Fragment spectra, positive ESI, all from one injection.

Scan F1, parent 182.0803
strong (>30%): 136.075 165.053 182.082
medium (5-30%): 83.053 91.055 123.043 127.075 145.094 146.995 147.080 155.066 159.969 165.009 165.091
Ion C9H12NO3+, likely [M+H]+ of C9H11NO3; structure open. Eluted at 0.8 min.

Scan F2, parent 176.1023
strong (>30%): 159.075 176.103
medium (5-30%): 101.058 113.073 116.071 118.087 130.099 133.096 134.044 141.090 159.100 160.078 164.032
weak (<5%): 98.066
Ion C6H14N3O3+, likely [M+H]+ of C6H13N3O3; structure open. A better scan would help confirm this. Confidence 0.92. Eluted at 0.8 min.
Possible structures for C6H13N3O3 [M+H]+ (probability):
- 0.32 Citrulline, NC(=O)NCCCC(N)C(=O)O
- 0.05 5-amino-2-hydrazinyl-3-methyl-5-oxopentanoic acid, CC(CC(N)=O)C(NN)C(=O)O
- 0.63 other
Annotated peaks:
- 176.103 C6H14N3O3+ precursor
- 159.075 C6H11N2O3+ (loss of NH3)
- 116.071 C5H10NO2+ (loss of CH4N2O)

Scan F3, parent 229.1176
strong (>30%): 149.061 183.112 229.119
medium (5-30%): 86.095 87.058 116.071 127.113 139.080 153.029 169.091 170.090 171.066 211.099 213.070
Best ion formula, uncertain: C10H17N2O4+. Eluted at 0.8 min.

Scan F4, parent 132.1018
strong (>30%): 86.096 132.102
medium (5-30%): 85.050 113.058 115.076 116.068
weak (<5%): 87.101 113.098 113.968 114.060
Ion C6H14NO2+, likely [M+H]+ of C6H13NO2; structure open. Likely class: Carboxylic acids and derivatives. Confidence 0.73. Eluted at 0.9 min.
Possible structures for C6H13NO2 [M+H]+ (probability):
- 0.18 Leucine, CC(C)CC(N)C(=O)O
- 0.04 Isoleucine, CCC(C)C(N)C(=O)O
- 0.78 other
Annotated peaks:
- 132.102 C6H14NO2+ precursor
- 115.076 C6H11O2+ (loss of NH3)
- 86.096 C5H12N+ (loss of CH2O2)

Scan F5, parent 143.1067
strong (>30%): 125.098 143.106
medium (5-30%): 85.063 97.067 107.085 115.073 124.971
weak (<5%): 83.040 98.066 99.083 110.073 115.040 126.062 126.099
Composition C8H15O2+; not identified further. A better scan would help confirm this. Eluted at 0.9 min.

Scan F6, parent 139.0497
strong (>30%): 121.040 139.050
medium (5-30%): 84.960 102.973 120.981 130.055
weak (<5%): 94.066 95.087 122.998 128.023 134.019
Ion C6H7N2O2+, likely [M+H]+ of C6H6N2O2; structure open. A better scan would help confirm this. Confidence 0.88. Eluted at 0.9 min.
Possible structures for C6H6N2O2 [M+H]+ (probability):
- 0.39 Urocanic acid, O=C(O)C=Cc1cnc[nH]1
- 0.08 2-aminonicotinic acid, Nc1ncccc1C(=O)O
- 0.04 4-aminonicotinic acid, Nc1ccncc1C(=O)O
- 0.49 other
Annotated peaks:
- 139.050 C6H7N2O2+ precursor
- 121.040 C6H5N2O+ (loss of H2O)

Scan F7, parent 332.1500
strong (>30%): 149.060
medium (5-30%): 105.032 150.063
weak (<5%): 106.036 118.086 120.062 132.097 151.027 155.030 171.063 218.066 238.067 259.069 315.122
Likely Diethylene glycol dibenzoate, O=C(OCCOCCOC(=O)c1ccccc1)c1ccccc1 (C18H18O5, [M+NH4]+). A better scan would help confirm this. Confidence 0.73. Eluted at 0.9 min.
Possible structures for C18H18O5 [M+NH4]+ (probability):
- 0.73 Diethylene glycol dibenzoate, O=C(OCCOCCOC(=O)c1ccccc1)c1ccccc1
- 0.27 other
Annotated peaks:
- 149.060 C9H9O2+ (loss of C9H13NO3)

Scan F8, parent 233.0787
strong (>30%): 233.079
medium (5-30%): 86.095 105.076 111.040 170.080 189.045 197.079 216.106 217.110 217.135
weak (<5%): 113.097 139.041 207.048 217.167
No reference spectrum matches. Formula: undetermined. By mass alone: 113.097 C7H13O+. Eluted at 1.0 min.

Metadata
Organism listed for the study: Homo sapiens
Mass spectrometer: maXis
Study design: Skin swabs from people with psoriasis and healthy volunteers were sampled at several body sites (leg, arm, back, hand) to map skin molecules. The design compares psoriasis with healthy skin and includes swab blanks, buffer blanks and QC mixes.
Preparation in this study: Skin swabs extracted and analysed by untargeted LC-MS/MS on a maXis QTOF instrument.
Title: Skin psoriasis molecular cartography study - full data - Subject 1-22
Tags: Skin, Psoriasis
